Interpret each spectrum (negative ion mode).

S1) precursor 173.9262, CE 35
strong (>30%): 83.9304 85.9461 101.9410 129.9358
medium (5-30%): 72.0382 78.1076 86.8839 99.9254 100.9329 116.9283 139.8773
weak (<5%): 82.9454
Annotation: Reads as inorganic or metal-containing ion. Retention 6.4 min.

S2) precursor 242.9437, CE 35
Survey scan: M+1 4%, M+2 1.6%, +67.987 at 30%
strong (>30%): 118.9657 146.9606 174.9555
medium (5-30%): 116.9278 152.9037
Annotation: Reads as inorganic or metal-containing ion. A better scan would help confirm this. Retention 6.4 min.

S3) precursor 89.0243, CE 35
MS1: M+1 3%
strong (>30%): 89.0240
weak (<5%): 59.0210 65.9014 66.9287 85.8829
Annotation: Tentative composition C3H5O3-. Retention 6.4 min.

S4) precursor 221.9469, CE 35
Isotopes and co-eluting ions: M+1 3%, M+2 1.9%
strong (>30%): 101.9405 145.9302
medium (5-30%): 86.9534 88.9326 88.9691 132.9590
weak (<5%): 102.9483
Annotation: Reads as inorganic or metal-containing ion. Retention 6.4 min.

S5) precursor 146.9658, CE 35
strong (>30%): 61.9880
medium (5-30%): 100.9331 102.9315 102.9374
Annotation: Reads as inorganic or metal-containing ion. A better scan would help confirm this. The spectrum may be mixed. Retention 6.5 min.

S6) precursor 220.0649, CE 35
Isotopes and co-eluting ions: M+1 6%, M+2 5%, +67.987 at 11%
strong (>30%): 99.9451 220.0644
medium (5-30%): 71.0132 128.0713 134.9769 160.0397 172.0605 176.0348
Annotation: Composition C8H14NO4S-; not identified further. A better scan would help confirm this. Retention 6.5 min.

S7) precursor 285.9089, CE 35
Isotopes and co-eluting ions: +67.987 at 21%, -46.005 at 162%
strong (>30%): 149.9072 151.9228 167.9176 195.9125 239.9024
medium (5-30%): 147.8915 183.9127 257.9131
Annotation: Reads as inorganic or metal-containing ion. Retention 6.5 min.

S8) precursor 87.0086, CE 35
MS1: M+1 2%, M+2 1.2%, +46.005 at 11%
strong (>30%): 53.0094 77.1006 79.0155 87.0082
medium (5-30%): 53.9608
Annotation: Tentative composition C3H3O3-. Much of the strong signal is not assigned to this ion. Retention 6.5 min.

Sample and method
Species: Homo sapiens
Instrument: Thermo Fusion Tribrid Orbitrap
Study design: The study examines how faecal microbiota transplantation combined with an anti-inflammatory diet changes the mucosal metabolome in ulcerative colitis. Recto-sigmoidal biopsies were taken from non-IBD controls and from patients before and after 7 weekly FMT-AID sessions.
Material: colon biopsy
Clinical group: non-IBD control
Treatment: none (non-IBD control)
Sample: factor: Control; chromatography: Reversed phase; ACQUITY UPLC CSH C18 (100 x 1 mm, 1.7 um)
Project: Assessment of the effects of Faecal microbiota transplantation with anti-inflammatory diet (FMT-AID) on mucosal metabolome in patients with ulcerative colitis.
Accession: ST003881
